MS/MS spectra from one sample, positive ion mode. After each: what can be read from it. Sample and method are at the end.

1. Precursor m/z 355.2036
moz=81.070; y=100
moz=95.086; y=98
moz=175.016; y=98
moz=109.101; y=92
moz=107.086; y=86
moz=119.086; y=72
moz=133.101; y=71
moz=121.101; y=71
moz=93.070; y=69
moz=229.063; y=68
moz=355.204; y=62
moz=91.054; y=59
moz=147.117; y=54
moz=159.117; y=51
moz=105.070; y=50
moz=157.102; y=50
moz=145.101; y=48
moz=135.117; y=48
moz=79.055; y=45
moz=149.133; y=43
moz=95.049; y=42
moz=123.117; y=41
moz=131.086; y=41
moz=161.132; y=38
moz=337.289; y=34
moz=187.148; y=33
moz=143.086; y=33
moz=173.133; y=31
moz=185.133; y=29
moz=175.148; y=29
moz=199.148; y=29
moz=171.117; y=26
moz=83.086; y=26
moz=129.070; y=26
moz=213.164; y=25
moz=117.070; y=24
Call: Ion C19H32O4P+, likely [M+H]+ of C19H31O4P; structure open. This scan alone may not settle the call. (p = 0.86). tR 10.7 min.
Peaks: 79.055 = C6H7+ | 81.070 = C6H9+ | 83.086 = C6H11+ | 91.054 = C7H7+ | 93.070 = C7H9+ | 95.049 = C6H7O+ | 95.086 = C7H11+ | 105.070 = C8H9+ | 107.086 = C8H11+ | 109.101 = C8H13+ | 117.070 = C9H9+ | 119.086 = C9H11+ | 121.101 = C9H13+ | 123.117 = C9H15+ | 129.070 = C10H9+ | 131.086 = C10H11+ | 133.101 = C10H13+ | 135.117 = C10H15+ | 143.086 = C11H11+ | 147.117 = C11H15+ | 149.133 = C11H17+ | 157.102 = C12H13+ | 159.117 = C12H15+ | 161.132 = C12H17+ | 171.117 = C13H15+ | 173.133 = C13H17+ | 175.016 = C6H8O4P+ | 175.148 = C13H19+ | 185.133 = C14H17+ | 187.148 = C14H19+ | 199.148 = C15H19+ | 213.164 = C16H21+ | 229.063 = C10H14O4P+ | 355.204 = C19H32O4P+ (precursor)

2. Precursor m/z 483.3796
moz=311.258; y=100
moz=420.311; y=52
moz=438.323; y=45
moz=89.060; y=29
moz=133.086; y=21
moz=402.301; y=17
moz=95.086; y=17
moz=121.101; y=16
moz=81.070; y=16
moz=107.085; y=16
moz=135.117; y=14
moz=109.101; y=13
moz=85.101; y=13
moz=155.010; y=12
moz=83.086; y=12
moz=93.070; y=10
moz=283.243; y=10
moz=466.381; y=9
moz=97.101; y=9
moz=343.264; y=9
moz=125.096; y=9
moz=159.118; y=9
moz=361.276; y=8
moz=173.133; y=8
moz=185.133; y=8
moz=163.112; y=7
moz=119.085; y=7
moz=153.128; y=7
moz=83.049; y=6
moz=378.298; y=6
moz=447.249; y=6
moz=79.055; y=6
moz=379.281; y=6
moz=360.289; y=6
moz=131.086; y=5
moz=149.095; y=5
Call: Precursor loses C2H7N to 438.323. Fragments with one fitting formula: 173.133 C13H17+, 163.112 C11H15O+, 153.128 C10H17O+, 135.117 C10H15+, 133.086 C6H13O3+, 131.086 C10H11+, 125.096 C8H13O+, 121.101 C9H13+, 119.085 C9H11+, 109.101 C8H13+, 107.085 C8H11+, 97.101 C7H13+, 95.086 C7H11+, 93.070 C7H9+, 89.060 C4H9O2+, 85.101 C6H13+, 83.086 C6H11+, 83.049 C5H7O+, 81.070 C6H9+, 79.055 C6H7+. Often a marker: 133.086 (polyethylene glycol unit), 89.060 (polyethylene glycol unit); isomers are possible. Formula: undetermined. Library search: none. tR 10.7 min.

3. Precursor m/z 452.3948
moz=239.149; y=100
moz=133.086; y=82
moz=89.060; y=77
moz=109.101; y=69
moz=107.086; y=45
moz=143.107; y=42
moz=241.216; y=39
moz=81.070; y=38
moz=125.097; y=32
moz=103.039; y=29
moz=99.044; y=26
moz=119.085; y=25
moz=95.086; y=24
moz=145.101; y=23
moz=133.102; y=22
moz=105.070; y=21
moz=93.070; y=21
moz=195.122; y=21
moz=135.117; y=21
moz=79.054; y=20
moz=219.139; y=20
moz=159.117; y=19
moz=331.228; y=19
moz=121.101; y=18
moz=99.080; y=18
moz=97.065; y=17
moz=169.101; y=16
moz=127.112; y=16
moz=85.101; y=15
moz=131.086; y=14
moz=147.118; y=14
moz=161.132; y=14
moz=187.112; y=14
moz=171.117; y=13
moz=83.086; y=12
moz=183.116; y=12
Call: Tentative composition C24H54NO6+. (p = 0.57). tR 10.7 min.
Peaks: 79.054 = C6H7+ | 81.070 = C6H9+ | 83.086 = C6H11+ | 85.101 = C6H13+ | 93.070 = C7H9+ | 95.086 = C7H11+ | 97.065 = C6H9O+ | 99.044 = C5H7O2+ | 99.080 = C6H11O+ | 103.039 = C4H7O3+ | 105.070 = C8H9+ | 107.086 = C8H11+ | 109.101 = C8H13+ | 119.085 = C9H11+ | 121.101 = C9H13+ | 125.097 = C8H13O+ | 127.112 = C8H15O+ | 131.086 = C10H11+ | 133.102 = C10H13+ | 135.117 = C10H15+ | 143.107 = C8H15O2+ | 147.118 = C11H15+ | 159.117 = C12H15+ | 161.132 = C12H17+ | 171.117 = C13H15+ | 195.122 = C8H19O5+ | 239.149 = C10H23O6+ | 241.216 = C15H29O2+
Structure candidates for C24H50O6 [M+NH4]+, most likely first: 29% CCCCCCCCCCCCCCOCCOCCOCCOCCOCCO | 71% none of these

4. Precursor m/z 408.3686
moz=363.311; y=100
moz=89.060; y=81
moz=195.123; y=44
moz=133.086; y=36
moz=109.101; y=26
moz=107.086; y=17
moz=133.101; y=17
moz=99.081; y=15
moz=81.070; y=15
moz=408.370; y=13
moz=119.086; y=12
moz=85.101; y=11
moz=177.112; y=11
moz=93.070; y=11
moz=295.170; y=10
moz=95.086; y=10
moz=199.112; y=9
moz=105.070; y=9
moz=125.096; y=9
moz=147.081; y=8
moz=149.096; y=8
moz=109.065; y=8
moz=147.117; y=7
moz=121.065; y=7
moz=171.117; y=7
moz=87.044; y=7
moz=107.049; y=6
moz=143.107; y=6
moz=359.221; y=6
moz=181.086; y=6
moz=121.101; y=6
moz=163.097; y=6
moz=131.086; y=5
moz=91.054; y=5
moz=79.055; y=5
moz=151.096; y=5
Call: Tentatively 2-[2-[2-(2-tetradecoxyethoxy)ethoxy]ethoxy]ethanol, CCCCCCCCCCCCCCOCCOCCOCCOCCO or a related isomer (C22H46O5, [M+NH4]+). (p = 0.50). tR 10.8 min.
Peaks: 79.055 = C6H7+ | 81.070 = C6H9+ | 85.101 = C6H13+ | 87.044 = C4H7O2+ | 91.054 = C7H7+ | 93.070 = C7H9+ | 95.086 = C7H11+ | 99.081 = C6H11O+ | 105.070 = C8H9+ | 107.049 = C7H7O+ | 107.086 = C8H11+ | 109.065 = C7H9O+ | 109.101 = C8H13+ | 119.086 = C9H11+ | 121.065 = C8H9O+ | 121.101 = C9H13+ | 125.096 = C8H13O+ | 131.086 = C10H11+ | 133.101 = C10H13+ | 143.107 = C8H15O2+ | 147.117 = C11H15+ | 149.096 = C10H13O+ | 151.096 = C6H15O4+ | 163.097 = C7H15O4+ | 195.123 = C8H19O5+ | 363.311 = C20H43O5+ loss of C2H7N | 408.370 = C22H50NO5+ (precursor)
Structure candidates for C22H46O5 [M+NH4]+, most likely first: 33% 2-[2-[2-(2-tetradecoxyethoxy)ethoxy]ethoxy]ethanol, CCCCCCCCCCCCCCOCCOCCOCCOCCO | 67% none of these

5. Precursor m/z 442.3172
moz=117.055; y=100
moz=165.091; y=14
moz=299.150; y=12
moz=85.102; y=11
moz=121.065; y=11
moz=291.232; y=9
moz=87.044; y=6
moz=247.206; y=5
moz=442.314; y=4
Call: Tentatively CCCCCCCCCc1ccc(OCCOCCOCCOCC(=O)OC)cc1 or a related isomer (C24H40O6, [M+NH4]+). (p = 0.52). tR 10.8 min.
Peaks: 85.102 = C6H13+ | 87.044 = C4H7O2+ | 117.055 = C5H9O3+ | 121.065 = C8H9O+ | 165.091 = C10H13O2+ | 247.206 = C17H27O+ | 291.232 = C19H31O2+ | 299.150 = C15H23O6+ | 442.314 = C24H44NO6+ (precursor)
Structure candidates for C24H40O6 [M+NH4]+, most likely first: 43% CCCCCCCCCc1ccc(OCCOCCOCCOCC(=O)OC)cc1 | 4% CCCCCCC(C)(C)c1ccc(OCCOCCOCCOCC(=O)OC)cc1 (in silico) | 53% none of these

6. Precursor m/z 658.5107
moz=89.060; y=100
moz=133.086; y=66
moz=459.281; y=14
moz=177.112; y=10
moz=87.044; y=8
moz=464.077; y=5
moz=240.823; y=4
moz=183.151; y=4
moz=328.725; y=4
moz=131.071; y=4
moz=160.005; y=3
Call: Ion C33H72NO11+, likely [M+NH4]+ of C33H68O11; structure open. (p = 0.78). tR 10.8 min.
Peaks: 87.044 = C4H7O2+ | 89.060 = C4H9O2+ | 133.086 = C6H13O3+ | 177.112 = C8H17O4+ | 459.281 = C20H43O11+
Structure candidates for C33H68O11 [M+NH4]+, most likely first: 23% C13-Alcohol-10-ethoxylate, CCCCCCCCCCCCCOCCOCCOCCOCCOCCOCCOCCOCCOCCOCCO | 20% CCCCCCCCCCCC(C)OCCOCCOCCOCCOCCOCCOCCOCCOCCOCCO | 5% CC(C)CCCCCCCCCCOCCOCCOCCOCCOCCOCCOCCOCCOCCOCCO | 52% none of these

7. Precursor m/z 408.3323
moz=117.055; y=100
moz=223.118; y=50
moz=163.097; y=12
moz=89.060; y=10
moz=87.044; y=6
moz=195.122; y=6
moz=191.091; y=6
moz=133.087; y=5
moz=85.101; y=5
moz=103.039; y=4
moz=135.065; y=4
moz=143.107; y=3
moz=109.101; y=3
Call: Likely methyl 2-[2-[2-(2-dodecoxyethoxy)ethoxy]ethoxy]acetate, CCCCCCCCCCCCOCCOCCOCCOCC(=O)OC or a close isomer (C21H42O6, [M+NH4]+). (p = 0.71). tR 10.8 min.
Peaks: 85.101 = C6H13+ | 87.044 = C4H7O2+ | 103.039 = C4H7O3+ | 117.055 = C5H9O3+ | 135.065 = C5H11O4+ | 163.097 = C7H15O4+ | 191.091 = C8H15O5+ | 195.122 = C8H19O5+ | 223.118 = C9H19O6+
Structure candidates for C21H42O6 [M+NH4]+, most likely first: 71% methyl 2-[2-[2-(2-dodecoxyethoxy)ethoxy]ethoxy]acetate, CCCCCCCCCCCCOCCOCCOCCOCC(=O)OC | 29% none of these

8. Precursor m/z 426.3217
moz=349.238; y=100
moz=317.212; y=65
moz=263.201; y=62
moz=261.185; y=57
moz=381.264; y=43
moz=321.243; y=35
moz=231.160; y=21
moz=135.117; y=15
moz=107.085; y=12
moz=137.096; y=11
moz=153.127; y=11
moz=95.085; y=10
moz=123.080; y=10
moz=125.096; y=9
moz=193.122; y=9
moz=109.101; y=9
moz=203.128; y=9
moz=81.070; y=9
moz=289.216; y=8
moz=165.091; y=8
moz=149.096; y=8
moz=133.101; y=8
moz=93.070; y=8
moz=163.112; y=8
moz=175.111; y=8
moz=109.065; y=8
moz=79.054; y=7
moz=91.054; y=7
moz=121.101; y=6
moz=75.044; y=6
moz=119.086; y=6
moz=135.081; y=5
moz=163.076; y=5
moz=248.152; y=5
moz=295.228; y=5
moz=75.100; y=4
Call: Tentative composition C24H44NO5+. (p = 0.65). tR 10.8 min.
Peaks: 75.044 = C3H7O2+ | 79.054 = C6H7+ | 81.070 = C6H9+ | 91.054 = C7H7+ | 93.070 = C7H9+ | 95.085 = C7H11+ | 107.085 = C8H11+ | 109.065 = C7H9O+ | 109.101 = C8H13+ | 119.086 = C9H11+ | 121.101 = C9H13+ | 123.080 = C8H11O+ | 125.096 = C8H13O+ | 133.101 = C10H13+ | 135.081 = C9H11O+ | 135.117 = C10H15+ | 137.096 = C9H13O+ | 149.096 = C10H13O+ | 153.127 = C10H17O+ | 163.076 = C10H11O2+ | 163.112 = C11H15O+ | 165.091 = C10H13O2+ | 175.111 = C12H15O+ | 193.122 = C12H17O2+ | 203.128 = C10H19O4+ | 231.160 = C12H23O4+ | 263.201 = C17H27O2+ | 295.228 = C18H31O3+ | 321.243 = C20H33O3+ | 349.238 = C21H33O4+ loss of C3H11NO | 381.264 = C22H37O5+ loss of C2H7N

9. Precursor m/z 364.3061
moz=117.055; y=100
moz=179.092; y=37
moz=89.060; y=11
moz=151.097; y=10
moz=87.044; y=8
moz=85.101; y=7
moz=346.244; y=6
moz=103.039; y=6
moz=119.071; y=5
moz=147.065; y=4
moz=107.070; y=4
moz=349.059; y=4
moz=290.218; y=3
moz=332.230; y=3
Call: Tentatively methyl 2-[2-(2-dodecoxyethoxy)ethoxy]acetate, CCCCCCCCCCCCOCCOCCOCC(=O)OC or a related isomer (C19H38O5, [M+NH4]+). (p = 0.54). tR 10.9 min.
Peaks: 85.101 = C6H13+ | 87.044 = C4H7O2+ | 103.039 = C4H7O3+ | 117.055 = C5H9O3+ | 119.071 = C5H11O3+ | 151.097 = C6H15O4+ | 179.092 = C7H15O5+
Structure candidates for C19H38O5 [M+NH4]+, most likely first: 54% methyl 2-[2-(2-dodecoxyethoxy)ethoxy]acetate, CCCCCCCCCCCCOCCOCCOCC(=O)OC | 46% none of these

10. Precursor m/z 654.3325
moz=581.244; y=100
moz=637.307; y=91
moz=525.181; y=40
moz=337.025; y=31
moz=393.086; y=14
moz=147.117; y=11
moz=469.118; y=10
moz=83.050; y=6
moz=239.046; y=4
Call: Tentatively CC(C)(C)c1ccc(OP2(=O)OCC3(CO2)COP(=O)(Oc2ccc(C(C)(C)C)cc2C(C)(C)C)OC3)c(C(C)(C)C)c1 (C33H50O8P2, [M+NH4]+). (p = 0.66). tR 10.9 min.
Peaks: 83.050 = C5H7O+ | 147.117 = C11H15+ | 337.025 = C11H15O8P2+ | 393.086 = C15H23O8P2+ | 469.118 = C21H27O8P2+ | 525.181 = C25H35O8P2+ | 581.244 = C29H43O8P2+ loss of C4H11N | 637.307 = C33H51O8P2+ loss of NH3
Structure candidates for C33H50O8P2 [M+NH4]+, most likely first: 66% CC(C)(C)c1ccc(OP2(=O)OCC3(CO2)COP(=O)(Oc2ccc(C(C)(C)C)cc2C(C)(C)C)OC3)c(C(C)(C)C)c1 | 34% none of these

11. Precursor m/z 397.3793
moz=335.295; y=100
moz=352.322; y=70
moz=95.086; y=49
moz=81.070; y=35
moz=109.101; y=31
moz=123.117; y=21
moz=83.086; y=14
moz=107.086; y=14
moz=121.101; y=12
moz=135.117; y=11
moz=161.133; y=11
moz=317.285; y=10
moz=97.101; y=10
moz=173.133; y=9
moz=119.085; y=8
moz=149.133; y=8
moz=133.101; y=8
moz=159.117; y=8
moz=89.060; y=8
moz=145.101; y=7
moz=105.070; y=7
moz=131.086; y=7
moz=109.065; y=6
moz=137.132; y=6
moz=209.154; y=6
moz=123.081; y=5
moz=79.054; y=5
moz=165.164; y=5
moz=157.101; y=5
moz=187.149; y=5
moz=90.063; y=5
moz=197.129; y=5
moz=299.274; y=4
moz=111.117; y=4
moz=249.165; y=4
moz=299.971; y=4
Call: Precursor loses C2H7N to 352.322. Fragments with one fitting formula: 165.164 C12H21+, 161.133 C12H17+, 159.117 C12H15+, 149.133 C11H17+, 137.132 C10H17+, 135.117 C10H15+, 133.101 C10H13+, 123.117 C9H15+, 123.081 C8H11O+, 121.101 C9H13+, 119.085 C9H11+, 109.101 C8H13+, 109.065 C7H9O+, 107.086 C8H11+, 105.070 C8H9+, 97.101 C7H13+, 95.086 C7H11+, 89.060 C4H9O2+, 83.086 C6H11+, 81.070 C6H9+, 79.054 C6H7+. Formula candidates: C24H49N2O2+ 0.32. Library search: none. tR 10.9 min.

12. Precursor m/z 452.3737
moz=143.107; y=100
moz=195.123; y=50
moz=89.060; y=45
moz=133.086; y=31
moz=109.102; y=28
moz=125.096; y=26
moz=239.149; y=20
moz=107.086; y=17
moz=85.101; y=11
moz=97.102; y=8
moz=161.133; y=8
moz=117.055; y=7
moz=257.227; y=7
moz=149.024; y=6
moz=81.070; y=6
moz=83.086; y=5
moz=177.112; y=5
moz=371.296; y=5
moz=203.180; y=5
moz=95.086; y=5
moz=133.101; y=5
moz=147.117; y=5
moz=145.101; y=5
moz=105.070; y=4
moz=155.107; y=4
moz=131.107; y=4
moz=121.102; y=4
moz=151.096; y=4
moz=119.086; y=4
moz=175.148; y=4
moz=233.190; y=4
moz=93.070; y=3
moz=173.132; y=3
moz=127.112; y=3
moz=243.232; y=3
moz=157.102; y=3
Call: Tentative composition C27H50NO4+. (p = 0.82). tR 10.9 min.
Peaks: 81.070 = C6H9+ | 83.086 = C6H11+ | 85.101 = C6H13+ | 95.086 = C7H11+ | 97.102 = C7H13+ | 105.070 = C8H9+ | 107.086 = C8H11+ | 109.102 = C8H13+ | 117.055 = C5H9O3+ | 125.096 = C8H13O+ | 131.107 = C7H15O2+ | 133.101 = C10H13+ | 143.107 = C8H15O2+ | 147.117 = C11H15+ | 149.024 = C8H5O3+ | 155.107 = C9H15O2+ | 161.133 = C12H17+ | 203.180 = C15H23+ | 371.296 = C25H39O2+ loss of C2H11NO2

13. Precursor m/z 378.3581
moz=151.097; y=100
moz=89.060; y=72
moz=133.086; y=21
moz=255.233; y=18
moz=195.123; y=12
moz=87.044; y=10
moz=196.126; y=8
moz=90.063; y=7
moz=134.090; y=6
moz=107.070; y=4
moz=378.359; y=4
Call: Tentatively 2-[2-(2-pentadecoxyethoxy)ethoxy]ethanol, CCCCCCCCCCCCCCCOCCOCCOCCO or a related isomer (C21H44O4, [M+NH4]+). Class: Organooxygen compounds. (p = 0.52). tR 10.9 min.
Peaks: 87.044 = C4H7O2+ | 151.097 = C6H15O4+ | 378.359 = C21H48NO4+ (precursor)
Structure candidates for C21H44O4 [M+NH4]+, most likely first: 52% 2-[2-(2-pentadecoxyethoxy)ethoxy]ethanol, CCCCCCCCCCCCCCCOCCOCCOCCO | 48% none of these

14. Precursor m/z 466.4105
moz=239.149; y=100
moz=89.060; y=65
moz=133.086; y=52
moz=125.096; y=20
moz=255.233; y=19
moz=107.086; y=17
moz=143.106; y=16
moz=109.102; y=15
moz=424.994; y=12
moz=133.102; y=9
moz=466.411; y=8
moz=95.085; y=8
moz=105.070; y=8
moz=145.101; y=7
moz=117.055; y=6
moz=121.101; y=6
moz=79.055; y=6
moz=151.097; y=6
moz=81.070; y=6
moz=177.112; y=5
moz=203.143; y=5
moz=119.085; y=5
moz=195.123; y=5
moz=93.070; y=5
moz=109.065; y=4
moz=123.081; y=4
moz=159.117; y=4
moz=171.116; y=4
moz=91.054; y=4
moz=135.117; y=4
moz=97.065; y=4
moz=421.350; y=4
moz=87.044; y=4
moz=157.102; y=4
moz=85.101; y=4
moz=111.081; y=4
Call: Ion C25H56NO6+, likely [M+NH4]+ of C25H52O6; structure open. (p = 0.83). tR 10.9 min.
Peaks: 79.055 = C6H7+ | 81.070 = C6H9+ | 91.054 = C7H7+ | 93.070 = C7H9+ | 95.085 = C7H11+ | 105.070 = C8H9+ | 107.086 = C8H11+ | 109.065 = C7H9O+ | 109.102 = C8H13+ | 117.055 = C5H9O3+ | 119.085 = C9H11+ | 121.101 = C9H13+ | 123.081 = C8H11O+ | 125.096 = C8H13O+ | 133.102 = C10H13+ | 135.117 = C10H15+ | 143.106 = C8H15O2+ | 151.097 = C6H15O4+ | 159.117 = C12H15+ | 171.116 = C13H15+ | 195.123 = C8H19O5+ | 203.143 = C14H19O+ | 239.149 = C10H23O6+ | 466.411 = C25H56NO6+ (precursor)
Structure candidates for C25H52O6 [M+NH4]+, most likely first: 21% CCCCCCCCCCCCCCCOCCOCCOCCOCCOCCO | 4% CCCCCCCCCCCCCC(C)OCCOCCOCCOCCOCCO (in silico) | 75% none of these

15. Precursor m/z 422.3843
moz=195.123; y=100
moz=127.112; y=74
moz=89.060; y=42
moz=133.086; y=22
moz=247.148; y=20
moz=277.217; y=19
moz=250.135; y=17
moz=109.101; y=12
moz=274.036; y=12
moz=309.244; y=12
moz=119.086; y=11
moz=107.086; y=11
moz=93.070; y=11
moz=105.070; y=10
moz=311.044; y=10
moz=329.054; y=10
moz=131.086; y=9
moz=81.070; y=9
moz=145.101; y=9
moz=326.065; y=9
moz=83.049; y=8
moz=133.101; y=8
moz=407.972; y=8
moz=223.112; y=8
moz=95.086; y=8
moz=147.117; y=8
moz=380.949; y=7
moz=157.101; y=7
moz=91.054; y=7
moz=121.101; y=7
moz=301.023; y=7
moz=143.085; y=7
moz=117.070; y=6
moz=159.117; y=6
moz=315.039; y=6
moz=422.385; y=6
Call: Ion C23H52NO5+, likely [M+NH4]+ of C23H48O5; structure open. (p = 0.74). tR 10.9 min.
Peaks: 81.070 = C6H9+ | 83.049 = C5H7O+ | 91.054 = C7H7+ | 93.070 = C7H9+ | 95.086 = C7H11+ | 105.070 = C8H9+ | 107.086 = C8H11+ | 109.101 = C8H13+ | 117.070 = C9H9+ | 119.086 = C9H11+ | 121.101 = C9H13+ | 127.112 = C8H15O+ | 131.086 = C10H11+ | 133.101 = C10H13+ | 147.117 = C11H15+ | 159.117 = C12H15+ | 195.123 = C8H19O5+ | 422.385 = C23H52NO5+ (precursor)
Structure candidates for C23H48O5 [M+NH4]+, most likely first: 38% 2-[2-[2-(2-pentadecoxyethoxy)ethoxy]ethoxy]ethanol, CCCCCCCCCCCCCCCOCCOCCOCCOCCO | 62% none of these

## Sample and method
Source given for the study: Ocean Environmental Samples
MS platform: Q Exactive
Study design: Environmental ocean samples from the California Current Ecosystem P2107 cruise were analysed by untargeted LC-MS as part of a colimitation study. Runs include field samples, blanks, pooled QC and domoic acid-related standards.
Method: Q Exactive
Project: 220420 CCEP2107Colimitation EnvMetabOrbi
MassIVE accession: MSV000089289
